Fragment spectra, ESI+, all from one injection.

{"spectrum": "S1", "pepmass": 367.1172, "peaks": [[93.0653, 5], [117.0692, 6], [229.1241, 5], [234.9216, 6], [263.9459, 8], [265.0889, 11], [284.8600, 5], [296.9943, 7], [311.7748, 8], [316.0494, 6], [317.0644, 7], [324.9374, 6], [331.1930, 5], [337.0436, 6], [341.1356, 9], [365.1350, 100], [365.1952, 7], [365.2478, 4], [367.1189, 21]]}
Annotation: Tentative composition C19H20NaO6+. Another ion of the same compound would help confirm this. Much of the strong signal is not assigned to this ion. RT = 216 s

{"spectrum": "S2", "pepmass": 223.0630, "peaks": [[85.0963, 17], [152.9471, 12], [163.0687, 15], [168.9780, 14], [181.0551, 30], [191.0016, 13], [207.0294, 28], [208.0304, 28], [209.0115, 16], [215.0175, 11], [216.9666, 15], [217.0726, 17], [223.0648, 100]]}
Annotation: Reads as siloxane background ion. A better scan would help confirm this. RT = 216 s

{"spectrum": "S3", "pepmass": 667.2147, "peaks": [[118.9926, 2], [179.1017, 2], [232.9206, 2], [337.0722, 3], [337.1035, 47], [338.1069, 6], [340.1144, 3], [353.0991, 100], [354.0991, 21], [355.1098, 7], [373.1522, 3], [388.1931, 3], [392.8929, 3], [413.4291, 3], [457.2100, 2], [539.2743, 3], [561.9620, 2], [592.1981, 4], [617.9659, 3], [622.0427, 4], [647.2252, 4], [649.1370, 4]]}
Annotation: Ranked ion formulas (unconfirmed): C36H36NaO11+ (score 0.12, explains 70%). RT = 220 s

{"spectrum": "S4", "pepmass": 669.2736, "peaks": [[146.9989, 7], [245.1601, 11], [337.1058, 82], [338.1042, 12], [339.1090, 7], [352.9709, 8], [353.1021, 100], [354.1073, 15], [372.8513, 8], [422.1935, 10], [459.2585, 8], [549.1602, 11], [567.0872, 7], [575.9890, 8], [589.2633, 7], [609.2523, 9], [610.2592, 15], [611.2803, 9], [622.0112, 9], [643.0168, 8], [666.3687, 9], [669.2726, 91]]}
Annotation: Unknown. RT = 223 s

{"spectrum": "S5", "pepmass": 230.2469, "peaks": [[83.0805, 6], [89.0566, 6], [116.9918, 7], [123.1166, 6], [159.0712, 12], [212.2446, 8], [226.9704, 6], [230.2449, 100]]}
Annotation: Tentative composition C14H32NO+. A better scan would help confirm this. RT = 227 s

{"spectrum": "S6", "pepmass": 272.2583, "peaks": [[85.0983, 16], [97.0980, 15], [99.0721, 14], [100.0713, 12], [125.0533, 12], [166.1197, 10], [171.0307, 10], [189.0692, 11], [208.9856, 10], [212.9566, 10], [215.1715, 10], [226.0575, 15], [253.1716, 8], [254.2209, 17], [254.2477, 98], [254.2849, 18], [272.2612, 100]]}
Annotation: Mass differences fit H2O to 254.2477. Ranked ion formulas (unconfirmed): C16H34NO2+ (score 0.44, explains 22%). RT = 230 s

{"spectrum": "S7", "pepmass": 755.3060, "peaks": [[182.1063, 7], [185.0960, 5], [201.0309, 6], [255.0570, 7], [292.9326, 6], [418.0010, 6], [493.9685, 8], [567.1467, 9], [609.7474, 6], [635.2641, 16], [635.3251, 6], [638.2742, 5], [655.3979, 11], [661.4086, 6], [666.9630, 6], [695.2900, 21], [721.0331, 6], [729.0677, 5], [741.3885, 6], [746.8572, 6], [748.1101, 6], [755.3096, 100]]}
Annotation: Tentative composition C34H52NaO17+. A better scan would help confirm this. RT = 231 s

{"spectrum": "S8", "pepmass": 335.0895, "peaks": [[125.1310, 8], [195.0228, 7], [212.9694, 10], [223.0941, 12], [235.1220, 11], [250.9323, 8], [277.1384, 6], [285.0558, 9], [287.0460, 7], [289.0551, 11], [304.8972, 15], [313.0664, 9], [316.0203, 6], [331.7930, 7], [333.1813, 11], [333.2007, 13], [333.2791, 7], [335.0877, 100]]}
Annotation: Tentative composition C18H16NaO5+. Another ion of the same compound would help confirm this. RT = 233 s

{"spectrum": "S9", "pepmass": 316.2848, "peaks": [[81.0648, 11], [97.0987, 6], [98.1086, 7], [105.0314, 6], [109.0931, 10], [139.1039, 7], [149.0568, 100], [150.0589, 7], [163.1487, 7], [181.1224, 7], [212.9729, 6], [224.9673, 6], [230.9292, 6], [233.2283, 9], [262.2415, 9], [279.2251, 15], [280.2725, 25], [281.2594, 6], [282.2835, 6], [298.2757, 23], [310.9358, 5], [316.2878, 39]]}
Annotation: Tentative composition C18H38NO3+. A better scan would help confirm this. Much of the strong signal is not assigned to this ion. RT = 240 s

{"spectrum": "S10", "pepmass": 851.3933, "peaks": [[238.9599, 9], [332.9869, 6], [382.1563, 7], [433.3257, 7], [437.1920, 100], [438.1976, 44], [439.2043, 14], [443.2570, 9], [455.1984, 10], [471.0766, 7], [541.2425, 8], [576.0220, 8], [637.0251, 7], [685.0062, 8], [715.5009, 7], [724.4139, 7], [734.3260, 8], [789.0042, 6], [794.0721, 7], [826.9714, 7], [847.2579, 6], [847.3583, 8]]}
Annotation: Tentative composition C48H60NaO12+. A better scan would help confirm this. RT = 242 s

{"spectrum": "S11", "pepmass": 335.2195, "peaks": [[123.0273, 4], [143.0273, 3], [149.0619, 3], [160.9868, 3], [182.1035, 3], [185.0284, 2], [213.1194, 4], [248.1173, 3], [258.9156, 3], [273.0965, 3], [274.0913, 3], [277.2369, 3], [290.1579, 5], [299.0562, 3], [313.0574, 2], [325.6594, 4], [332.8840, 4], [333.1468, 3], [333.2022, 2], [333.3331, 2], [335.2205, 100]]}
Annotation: Tentative composition C18H32NaO4+. A better scan would help confirm this. RT = 242 s

{"spectrum": "S12", "pepmass": 1013.4192, "peaks": [[137.0616, 7], [160.9739, 7], [176.1129, 5], [267.1764, 5, "C12H27O6+"], [336.2240, 6], [337.1116, 6], [363.2601, 7], [418.1643, 5], [449.2409, 6], [475.2561, 10], [547.8951, 6], [593.3186, 5, "C28H49O13+"], [679.4660, 8], [698.9229, 5], [703.2504, 6], [715.0352, 6], [744.9948, 6], [880.3927, 7], [935.1367, 6], [953.4061, 13], [955.4287, 8], [1013.4189, 100, "C46H70NaO23+ precursor"]]}
Annotation: Tentative composition C46H70NaO23+. A better scan would help confirm this. RT = 245 s

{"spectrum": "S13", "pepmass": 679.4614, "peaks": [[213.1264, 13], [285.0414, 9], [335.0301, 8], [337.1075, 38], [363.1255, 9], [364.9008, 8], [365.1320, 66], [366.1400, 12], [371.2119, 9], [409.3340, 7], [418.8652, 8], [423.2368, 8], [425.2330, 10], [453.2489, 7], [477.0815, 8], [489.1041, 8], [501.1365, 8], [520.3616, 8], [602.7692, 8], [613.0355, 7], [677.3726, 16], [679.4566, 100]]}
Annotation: Tentative composition C33H68NaO12+. Another ion of the same compound would help confirm this. RT = 247 s

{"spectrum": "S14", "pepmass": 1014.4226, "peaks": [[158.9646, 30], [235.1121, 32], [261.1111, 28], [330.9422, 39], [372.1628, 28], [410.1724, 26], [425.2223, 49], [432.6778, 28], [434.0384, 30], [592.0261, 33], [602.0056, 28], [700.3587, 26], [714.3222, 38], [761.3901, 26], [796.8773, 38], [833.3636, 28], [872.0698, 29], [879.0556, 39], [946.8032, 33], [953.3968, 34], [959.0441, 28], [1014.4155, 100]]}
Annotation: Tentative composition C46H70NaO23+. The selected precursor is its M+1 isotope peak. RT = 247 s

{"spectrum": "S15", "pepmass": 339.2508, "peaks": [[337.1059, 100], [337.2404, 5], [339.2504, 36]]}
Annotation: Tentative composition C18H36NaO4+. Much of the strong signal is not assigned to this ion. RT = 255 s

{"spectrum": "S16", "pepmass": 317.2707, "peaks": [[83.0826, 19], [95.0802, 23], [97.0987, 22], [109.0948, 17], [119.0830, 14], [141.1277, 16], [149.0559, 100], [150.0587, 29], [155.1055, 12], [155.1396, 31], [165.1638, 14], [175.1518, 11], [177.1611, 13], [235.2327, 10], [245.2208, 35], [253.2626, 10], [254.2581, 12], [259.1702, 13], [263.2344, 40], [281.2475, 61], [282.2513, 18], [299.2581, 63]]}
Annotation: Tentative composition C18H37O4+. A better scan would help confirm this. Much of the strong signal is not assigned to this ion. RT = 255 s

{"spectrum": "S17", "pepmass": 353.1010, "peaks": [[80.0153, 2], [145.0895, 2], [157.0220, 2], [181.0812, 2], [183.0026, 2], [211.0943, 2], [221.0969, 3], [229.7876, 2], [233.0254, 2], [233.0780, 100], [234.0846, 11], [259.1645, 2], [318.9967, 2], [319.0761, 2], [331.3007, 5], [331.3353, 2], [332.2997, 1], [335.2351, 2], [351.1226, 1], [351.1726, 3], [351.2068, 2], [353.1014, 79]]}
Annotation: Ion C18H18NaO6+, likely [M+Na]+ of C18H18O6; structure open. RT = 256 s.
Candidates for C18H18O6 [M+Na]+, with the chance of each: 0.19 O=C(OCCOCCOC(=O)c1ccccc1O)c1ccccc1 (in silico); 0.81 not listed

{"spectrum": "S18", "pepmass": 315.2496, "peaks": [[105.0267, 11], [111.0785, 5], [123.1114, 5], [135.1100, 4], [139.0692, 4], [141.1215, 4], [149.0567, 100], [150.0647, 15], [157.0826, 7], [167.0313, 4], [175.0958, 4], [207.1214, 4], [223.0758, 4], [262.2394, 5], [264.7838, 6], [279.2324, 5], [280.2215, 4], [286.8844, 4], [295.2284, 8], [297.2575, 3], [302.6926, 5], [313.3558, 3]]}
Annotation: The ion is C18H35O4+. A better scan would help confirm this. Much of the strong signal is not assigned to this ion. RT = 258 s

{"spectrum": "S19", "pepmass": 517.2079, "peaks": [[105.0293, 5], [114.0612, 5], [136.0057, 5], [149.0573, 100, "C9H9O2+"], [150.0583, 5], [151.0652, 6], [156.9782, 8], [189.0922, 6], [193.0854, 21, "C11H13O3+"], [194.1084, 6], [286.8429, 6], [307.1198, 18], [351.1441, 18, "C18H23O7+ (C9H10O3 lost)"], [383.1440, 6, "C22H23O6+ (C5H10O4 lost)"], [384.2494, 5], [413.2533, 7], [453.2126, 5], [457.2966, 8], [484.3673, 5], [507.2596, 7], [514.3671, 5], [515.3648, 6]]}
Annotation: Tentative composition C27H33O10+. Class: Benzene and substituted derivatives. A better scan would help confirm this. RT = 262 s.
Candidates for C27H32O10 [M+H]+, with the chance of each: 0.11 O=C(CCCC(=O)OCCOCCOC(=O)c1ccccc1)OCCOCCOC(=O)c1ccccc1 (in silico); 0.89 not listed

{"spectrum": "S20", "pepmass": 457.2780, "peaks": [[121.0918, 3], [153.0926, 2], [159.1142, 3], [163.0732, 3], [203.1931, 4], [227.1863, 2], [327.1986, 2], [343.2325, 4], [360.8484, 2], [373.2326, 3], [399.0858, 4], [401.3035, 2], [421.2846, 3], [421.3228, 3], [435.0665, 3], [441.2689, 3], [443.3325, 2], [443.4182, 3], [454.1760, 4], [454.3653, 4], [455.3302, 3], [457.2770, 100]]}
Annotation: Tentative composition C22H42NaO8+. Another ion of the same compound would help confirm this. RT = 271 s

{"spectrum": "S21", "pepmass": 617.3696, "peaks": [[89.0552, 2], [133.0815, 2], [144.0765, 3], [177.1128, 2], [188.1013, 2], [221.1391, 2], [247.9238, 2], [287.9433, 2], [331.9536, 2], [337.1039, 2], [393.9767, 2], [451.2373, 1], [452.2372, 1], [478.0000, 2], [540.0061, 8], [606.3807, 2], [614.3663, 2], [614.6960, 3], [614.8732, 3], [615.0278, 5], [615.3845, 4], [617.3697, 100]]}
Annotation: Tentative composition C28H57O14+. A better scan would help confirm this. RT = 280 s

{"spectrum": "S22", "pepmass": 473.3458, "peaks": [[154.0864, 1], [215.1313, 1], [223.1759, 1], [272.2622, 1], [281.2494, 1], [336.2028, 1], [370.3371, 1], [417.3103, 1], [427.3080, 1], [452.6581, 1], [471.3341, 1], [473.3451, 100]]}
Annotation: Tentative composition C26H49O7+. A better scan would help confirm this. RT = 284 s

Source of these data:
Organism: Homo sapiens
MS platform: maXis
Sample metadata: clinical group: healthy; material: feces
Project: DrugMetabolism
